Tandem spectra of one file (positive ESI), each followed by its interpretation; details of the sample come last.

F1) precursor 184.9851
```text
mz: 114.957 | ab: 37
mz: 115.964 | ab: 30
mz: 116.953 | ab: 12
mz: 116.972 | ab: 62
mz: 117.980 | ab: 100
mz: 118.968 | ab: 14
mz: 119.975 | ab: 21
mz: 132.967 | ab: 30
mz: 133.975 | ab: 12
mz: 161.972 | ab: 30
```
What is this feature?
Likely inorganic or metal-containing ion. Estimated probability 0.80. Elutes at 486 s.

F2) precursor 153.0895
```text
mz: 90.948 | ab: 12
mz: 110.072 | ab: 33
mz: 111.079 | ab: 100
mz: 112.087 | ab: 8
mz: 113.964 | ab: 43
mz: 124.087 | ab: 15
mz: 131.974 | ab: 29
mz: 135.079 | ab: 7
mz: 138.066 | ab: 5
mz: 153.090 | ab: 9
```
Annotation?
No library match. Formula: undetermined. Losses from the precursor: C2H2O to 111.079. Fragments with one fitting formula: 138.066 C6H8N3O+, 124.087 C6H10N3+, 112.087 C5H10N3+, 110.072 C5H8N3+. Often a marker: 110.072 (histidine immonium); isomers are possible. Elutes at 171 s.

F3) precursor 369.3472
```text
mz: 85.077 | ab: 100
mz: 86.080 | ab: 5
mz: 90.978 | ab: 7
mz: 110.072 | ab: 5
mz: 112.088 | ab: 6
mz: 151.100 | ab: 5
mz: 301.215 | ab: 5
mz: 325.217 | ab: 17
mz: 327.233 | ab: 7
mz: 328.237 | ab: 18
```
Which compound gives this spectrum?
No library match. Tentative formulas, best first: C22H45N2O2+ (45% of fragment height). Fragments with one fitting formula: 85.077 C4H9N2+. Elutes at 642 s.

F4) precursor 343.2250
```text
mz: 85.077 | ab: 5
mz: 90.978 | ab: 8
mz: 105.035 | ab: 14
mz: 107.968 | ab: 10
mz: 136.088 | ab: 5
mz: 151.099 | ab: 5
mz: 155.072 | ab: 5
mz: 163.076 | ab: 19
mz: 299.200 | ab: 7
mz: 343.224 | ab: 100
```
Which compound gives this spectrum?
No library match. Formula: undetermined. Fragments with one fitting formula: 85.077 C4H9N2+. Elutes at 601 s.

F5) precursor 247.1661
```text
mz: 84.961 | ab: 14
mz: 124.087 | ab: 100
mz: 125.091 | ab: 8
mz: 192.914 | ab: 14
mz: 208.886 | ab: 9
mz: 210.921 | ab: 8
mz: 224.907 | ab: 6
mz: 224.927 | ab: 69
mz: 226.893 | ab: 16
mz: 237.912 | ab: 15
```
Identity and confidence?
Tentative composition C12H19N6+. Much of the strong signal is not assigned to this ion. Elutes at 719 s.

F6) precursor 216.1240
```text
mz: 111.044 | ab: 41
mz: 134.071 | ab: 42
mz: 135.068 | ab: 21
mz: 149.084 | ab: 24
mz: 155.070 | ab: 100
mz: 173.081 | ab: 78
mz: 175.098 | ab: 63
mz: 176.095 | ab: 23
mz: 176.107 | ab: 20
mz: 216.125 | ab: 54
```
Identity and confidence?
Tentative composition C11H14N5+. The call may need more than this one scan. Elutes at 528 s.

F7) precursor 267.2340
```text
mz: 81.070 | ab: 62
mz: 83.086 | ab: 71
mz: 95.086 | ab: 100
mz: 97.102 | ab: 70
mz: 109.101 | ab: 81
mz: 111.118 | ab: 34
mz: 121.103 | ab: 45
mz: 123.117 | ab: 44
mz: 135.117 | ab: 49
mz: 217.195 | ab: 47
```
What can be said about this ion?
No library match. Formula: undetermined. Fragments with one fitting formula: 97.102 C7H13+, 95.086 C7H11+, 83.086 C6H11+, 81.070 C6H9+. Elutes at 393 s.

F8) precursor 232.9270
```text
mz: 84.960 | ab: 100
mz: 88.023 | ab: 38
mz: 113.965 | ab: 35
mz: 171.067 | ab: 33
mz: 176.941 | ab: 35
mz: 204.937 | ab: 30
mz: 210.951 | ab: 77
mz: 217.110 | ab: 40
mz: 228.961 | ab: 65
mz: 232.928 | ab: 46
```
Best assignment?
Likely inorganic or metal-containing ion. Estimated probability 0.80. Elutes at 22 s.

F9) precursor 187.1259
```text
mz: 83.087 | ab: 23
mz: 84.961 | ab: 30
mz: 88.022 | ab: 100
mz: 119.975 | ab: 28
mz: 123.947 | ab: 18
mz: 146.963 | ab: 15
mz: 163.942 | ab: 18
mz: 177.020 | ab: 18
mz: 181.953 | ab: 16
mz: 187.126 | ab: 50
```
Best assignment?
Tentative composition C9H19N2S+. The call may need more than this one scan. Elutes at 376 s.

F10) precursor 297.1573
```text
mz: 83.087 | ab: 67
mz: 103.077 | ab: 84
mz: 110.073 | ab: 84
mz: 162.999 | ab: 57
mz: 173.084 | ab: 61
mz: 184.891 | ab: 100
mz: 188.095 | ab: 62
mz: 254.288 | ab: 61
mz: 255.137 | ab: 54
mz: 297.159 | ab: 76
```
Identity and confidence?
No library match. Formula: undetermined. Fragments with one fitting formula: 103.077 C5H11O2+. Elutes at 646 s.

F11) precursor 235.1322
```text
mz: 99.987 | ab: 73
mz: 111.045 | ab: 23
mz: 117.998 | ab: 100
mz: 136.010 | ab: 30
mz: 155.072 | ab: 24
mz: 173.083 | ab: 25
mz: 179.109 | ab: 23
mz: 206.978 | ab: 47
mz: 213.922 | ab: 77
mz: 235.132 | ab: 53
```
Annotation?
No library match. Formula: undetermined. Elutes at 269 s.

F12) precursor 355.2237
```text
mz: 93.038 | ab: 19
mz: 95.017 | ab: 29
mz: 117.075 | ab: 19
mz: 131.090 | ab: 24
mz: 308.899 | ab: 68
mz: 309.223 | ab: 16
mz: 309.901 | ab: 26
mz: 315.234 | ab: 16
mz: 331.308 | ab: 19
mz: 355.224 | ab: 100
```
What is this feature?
Tentative composition C16H36O6P+. The call may need more than this one scan. Elutes at 455 s.

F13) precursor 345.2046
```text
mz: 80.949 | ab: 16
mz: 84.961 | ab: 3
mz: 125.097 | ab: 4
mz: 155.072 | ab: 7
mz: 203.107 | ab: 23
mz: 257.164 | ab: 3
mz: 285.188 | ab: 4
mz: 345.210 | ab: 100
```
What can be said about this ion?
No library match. Formula: undetermined. Fragments with one fitting formula: 155.072 C8H11O3+, 125.097 C8H13O+. Elutes at 310 s.

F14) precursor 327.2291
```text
mz: 81.071 | ab: 2 | label: C6H9+
mz: 83.086 | ab: 3 | label: C6H11+
mz: 90.978 | ab: 2
mz: 95.086 | ab: 3 | label: C7H11+
mz: 97.102 | ab: 3 | label: C7H13+
mz: 109.103 | ab: 2 | label: C8H13+
mz: 256.267 | ab: 2
mz: 282.284 | ab: 3
mz: 285.283 | ab: 2
mz: 327.229 | ab: 100 | label: C20H32NaO2+ precursor
```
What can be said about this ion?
Tentative composition C20H32NaO2+. Estimated probability 0.57. Elutes at 537 s.

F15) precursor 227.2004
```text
mz: 81.070 | ab: 38 | label: C6H9+ (loss of C8H18O2)
mz: 83.086 | ab: 100 | label: C6H11+ (loss of C8H16O2)
mz: 93.071 | ab: 19 | label: C7H9+ (loss of C7H18O2)
mz: 95.086 | ab: 53 | label: C7H11+ (loss of C7H16O2)
mz: 97.102 | ab: 32 | label: C7H13+ (loss of C7H14O2)
mz: 107.087 | ab: 25
mz: 109.101 | ab: 38 | label: C8H13+ (loss of C6H14O2)
mz: 121.103 | ab: 26
mz: 135.117 | ab: 29
mz: 191.179 | ab: 35 | label: C14H23+ (loss of 2 H2O)
```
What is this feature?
C14H27O2+; most likely C14H26O2 as [M+H]+. No structure assigned. Estimated probability 0.79. Elutes at 315 s.

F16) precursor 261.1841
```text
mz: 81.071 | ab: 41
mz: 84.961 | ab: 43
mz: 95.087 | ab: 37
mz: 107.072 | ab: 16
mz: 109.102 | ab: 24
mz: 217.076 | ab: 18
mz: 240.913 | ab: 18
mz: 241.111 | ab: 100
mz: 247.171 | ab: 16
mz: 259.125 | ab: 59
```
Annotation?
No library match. Formula: undetermined. Fragments with one fitting formula: 109.102 C8H13+, 95.087 C7H11+, 81.071 C6H9+. Elutes at 364 s.

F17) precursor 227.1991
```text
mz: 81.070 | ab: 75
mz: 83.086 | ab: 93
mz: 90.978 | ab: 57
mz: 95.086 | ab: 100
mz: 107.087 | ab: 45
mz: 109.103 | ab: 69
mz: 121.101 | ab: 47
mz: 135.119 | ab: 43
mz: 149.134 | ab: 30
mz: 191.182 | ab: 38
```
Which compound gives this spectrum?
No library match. Tentative formulas, best first: C14H27O2+ (49% of fragment height). If C14H27O2+: peaks explained: 121.101 C9H13+, 109.103 C8H13+, 95.086 C7H11+, 83.086 C6H11+, 81.070 C6H9+. Elutes at 352 s.

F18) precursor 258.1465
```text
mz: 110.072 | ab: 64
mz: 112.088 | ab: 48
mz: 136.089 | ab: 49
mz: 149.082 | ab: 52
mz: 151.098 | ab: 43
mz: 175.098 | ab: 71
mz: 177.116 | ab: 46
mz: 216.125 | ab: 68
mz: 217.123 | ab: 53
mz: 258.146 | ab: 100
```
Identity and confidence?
Tentative composition C12H16N7+. Another ion of the same compound would help confirm this. Elutes at 632 s.

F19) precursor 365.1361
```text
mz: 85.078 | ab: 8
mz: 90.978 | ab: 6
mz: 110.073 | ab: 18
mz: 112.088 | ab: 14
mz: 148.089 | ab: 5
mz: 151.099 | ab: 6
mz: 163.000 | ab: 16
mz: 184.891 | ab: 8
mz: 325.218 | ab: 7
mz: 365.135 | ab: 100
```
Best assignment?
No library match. Formula: undetermined. Elutes at 645 s.

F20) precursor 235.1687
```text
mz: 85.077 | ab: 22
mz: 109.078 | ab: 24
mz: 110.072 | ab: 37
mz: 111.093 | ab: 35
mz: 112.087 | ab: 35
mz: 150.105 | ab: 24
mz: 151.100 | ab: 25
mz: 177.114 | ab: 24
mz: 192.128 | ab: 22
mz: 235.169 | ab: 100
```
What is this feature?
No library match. Formula: undetermined. Fragments with one fitting formula: 112.087 C5H10N3+, 110.072 C5H8N3+. Often a marker: 110.072 (histidine immonium); isomers are possible. Elutes at 526 s.

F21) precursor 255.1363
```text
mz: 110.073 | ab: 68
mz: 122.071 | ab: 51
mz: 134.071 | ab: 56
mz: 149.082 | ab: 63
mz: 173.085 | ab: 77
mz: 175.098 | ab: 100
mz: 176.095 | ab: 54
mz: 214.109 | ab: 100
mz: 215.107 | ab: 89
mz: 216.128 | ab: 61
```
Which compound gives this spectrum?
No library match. Formula: undetermined. Fragments with one fitting formula: 134.071 C7H8N3+, 122.071 C6H8N3+. Elutes at 639 s.

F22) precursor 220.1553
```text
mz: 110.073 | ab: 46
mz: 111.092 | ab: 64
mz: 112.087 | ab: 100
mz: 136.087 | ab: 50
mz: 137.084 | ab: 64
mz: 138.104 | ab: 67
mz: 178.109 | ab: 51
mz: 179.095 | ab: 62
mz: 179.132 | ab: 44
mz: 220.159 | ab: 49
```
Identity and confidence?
The ion is C11H18N5+. Another ion of the same compound would help confirm this. Elutes at 527 s.

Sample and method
Sample origin: Homo sapiens
MS platform: Q Exactive
Study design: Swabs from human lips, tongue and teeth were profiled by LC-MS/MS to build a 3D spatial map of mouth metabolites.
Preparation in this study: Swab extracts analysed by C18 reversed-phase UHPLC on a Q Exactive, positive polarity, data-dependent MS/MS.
Method: C18 RP-UHPLC, Q Exactive, positive mode
Material: mouth swab
Data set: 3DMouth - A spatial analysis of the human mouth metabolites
